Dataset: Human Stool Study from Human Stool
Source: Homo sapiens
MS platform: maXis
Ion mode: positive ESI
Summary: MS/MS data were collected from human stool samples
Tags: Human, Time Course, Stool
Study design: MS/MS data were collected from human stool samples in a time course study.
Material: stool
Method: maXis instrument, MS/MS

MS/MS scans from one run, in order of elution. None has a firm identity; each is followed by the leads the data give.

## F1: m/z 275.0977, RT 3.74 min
over 10%: 215.0764 229.0930 [C11H14N2NaO2+ (loss of CH2O2)] 257.0879 [C12H14N2NaO3+ (loss of H2O)] 275.0985 [C12H16N2NaO4+ precursor] | up to 10%: 108.0443 [C6H6NO+] 162.0535 184.0718 [C10H11NNaO+ (loss of C2H5NO3)] 185.0662 186.0872 187.0819 213.0655 214.0694 216.0868 217.0833 [C11H14NaO3+ (loss of CH2N2O)] 230.0975 258.0905 259.0627
Interpretation: Best ion formula, uncertain: C12H16N2NaO4+. This ion alone may not settle the call.

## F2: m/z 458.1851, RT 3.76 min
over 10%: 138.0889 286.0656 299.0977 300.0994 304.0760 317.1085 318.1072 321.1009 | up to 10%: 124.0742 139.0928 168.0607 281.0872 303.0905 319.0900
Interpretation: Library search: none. No formula scored well.

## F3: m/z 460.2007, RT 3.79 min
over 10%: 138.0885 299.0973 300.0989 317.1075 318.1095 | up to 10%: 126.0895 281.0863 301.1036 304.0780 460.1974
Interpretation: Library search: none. No formula scored well.

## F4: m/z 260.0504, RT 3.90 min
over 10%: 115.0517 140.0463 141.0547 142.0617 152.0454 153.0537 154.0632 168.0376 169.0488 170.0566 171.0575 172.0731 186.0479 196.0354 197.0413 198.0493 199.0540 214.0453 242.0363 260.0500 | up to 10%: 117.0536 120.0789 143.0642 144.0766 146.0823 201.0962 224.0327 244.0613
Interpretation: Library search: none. Formula candidates: C8H10N3O7+ 0.85. The first would be C8H9N3O7 as [M+H]+. Under C8H10N3O7+: assigned ions: 224.0327 C8H6N3O5+, 214.0453 C7H8N3O5+, 198.0493 C7H8N3O4+, 196.0354 C7H6N3O4+, 172.0731 C6H10N3O3+, 170.0566 C6H8N3O3+, 152.0454 C6H6N3O2+, 144.0766 C5H10N3O2+, 142.0617 C5H8N3O2+, 141.0547 C7H9O3+, 140.0463 C5H6N3O2+, 115.0517 C4H7N2O2+. Losses from the precursor: CH2O2 to 214.0453, CH2O2 + H2O to 196.0354.

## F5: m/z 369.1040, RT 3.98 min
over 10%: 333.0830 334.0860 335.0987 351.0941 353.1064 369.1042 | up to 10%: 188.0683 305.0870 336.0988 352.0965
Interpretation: Best ion formula, uncertain: C19H17N2O6+. A better scan would help confirm this.

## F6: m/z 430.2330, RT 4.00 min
over 10%: 255.1125 [C15H15N2O2+] 273.1238 [C15H17N2O3+] 274.1254
Interpretation: Ion C23H32N3O5+, likely [M+H]+ of C23H31N3O5; structure open.

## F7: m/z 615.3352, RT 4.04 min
over 10%: 110.0699 [C5H8N3+] 136.0780 157.0968 [C7H13N2O2+] 157.1332 [C8H17N2O+] 167.0814 [C8H11N2O2+] 173.1278 [C8H17N2O2+] 185.0910 185.1292 [C9H17N2O2+] 201.1219 203.1403 [C9H19N2O3+] 213.1579 224.0902 229.1181 229.1501 252.1699 270.1829 280.1652 281.1746 290.1685 298.1734 326.1706 331.0919 384.2200 387.2237 388.2245 413.2009 508.2791 [C24H38N5O7+] 613.3386
Interpretation: Best ion formula, uncertain: C27H47N6O10+.

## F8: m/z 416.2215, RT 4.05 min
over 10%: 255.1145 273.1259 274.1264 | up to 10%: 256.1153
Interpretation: Best ion formula, uncertain: C22H30N3O5+.

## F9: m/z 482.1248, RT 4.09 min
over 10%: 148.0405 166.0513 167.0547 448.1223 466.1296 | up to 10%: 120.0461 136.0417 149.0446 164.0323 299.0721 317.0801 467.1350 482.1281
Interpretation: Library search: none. Formula candidates: C28H20NO7+ 0.66. The first would be C28H19NO7 as [M+H]+. Under C28H20NO7+: assigned ions: 317.0801 C20H13O4+, 299.0721 C20H11O3+, 166.0513 C8H8NO3+, 148.0405 C8H6NO2+, 120.0461 C7H6NO+.

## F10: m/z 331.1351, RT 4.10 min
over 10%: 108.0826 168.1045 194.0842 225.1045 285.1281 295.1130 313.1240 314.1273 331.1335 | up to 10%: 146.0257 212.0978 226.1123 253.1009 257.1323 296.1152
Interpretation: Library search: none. No formula scored well. Losses from the precursor: H2O to 313.1240, 2 H2O to 295.1130, CH2O2 to 285.1281. Fragments with one fitting formula: 108.0826 C7H10N+.

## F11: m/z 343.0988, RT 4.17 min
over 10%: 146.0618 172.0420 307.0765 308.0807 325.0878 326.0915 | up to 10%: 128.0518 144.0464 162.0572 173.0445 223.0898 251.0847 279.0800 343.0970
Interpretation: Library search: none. No formula scored well. Losses from the precursor: H2O to 325.0878, 2 H2O to 307.0765.

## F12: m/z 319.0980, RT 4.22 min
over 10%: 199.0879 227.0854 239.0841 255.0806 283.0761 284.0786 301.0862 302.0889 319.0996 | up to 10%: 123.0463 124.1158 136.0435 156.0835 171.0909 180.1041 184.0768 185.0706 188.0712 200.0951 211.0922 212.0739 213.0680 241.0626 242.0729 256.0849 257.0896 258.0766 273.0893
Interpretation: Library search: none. No formula scored well. Losses from the precursor: H2O to 301.0862, 2 H2O to 283.0761, CH2O2 + H2O to 255.0806.

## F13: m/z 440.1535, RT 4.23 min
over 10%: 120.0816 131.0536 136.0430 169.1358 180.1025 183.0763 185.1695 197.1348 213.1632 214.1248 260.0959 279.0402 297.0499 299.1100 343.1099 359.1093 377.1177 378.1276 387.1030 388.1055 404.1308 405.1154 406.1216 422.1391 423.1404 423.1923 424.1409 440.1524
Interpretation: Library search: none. No formula scored well. Losses from the precursor: H2O + NH3 to 405.1154, 2 H2O to 404.1308. Fragments with one fitting formula: 169.1358 C9H17N2O+.

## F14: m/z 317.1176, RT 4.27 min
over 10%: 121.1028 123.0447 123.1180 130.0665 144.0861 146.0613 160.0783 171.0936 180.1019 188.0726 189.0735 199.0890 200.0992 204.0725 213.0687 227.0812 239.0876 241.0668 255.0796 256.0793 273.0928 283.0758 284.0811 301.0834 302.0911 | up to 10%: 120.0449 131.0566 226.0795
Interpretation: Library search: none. No formula scored well. Fragments with one fitting formula: 123.1180 C9H15+, 121.1028 C9H13+.

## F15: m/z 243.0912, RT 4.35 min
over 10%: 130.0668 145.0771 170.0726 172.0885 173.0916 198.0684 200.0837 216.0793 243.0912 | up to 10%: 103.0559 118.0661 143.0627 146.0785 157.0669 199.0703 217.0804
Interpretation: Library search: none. Formula candidates: C9H15N4O2S+ 0.17. Losses from the precursor: HCN to 216.0793, CH3NO to 198.0684.
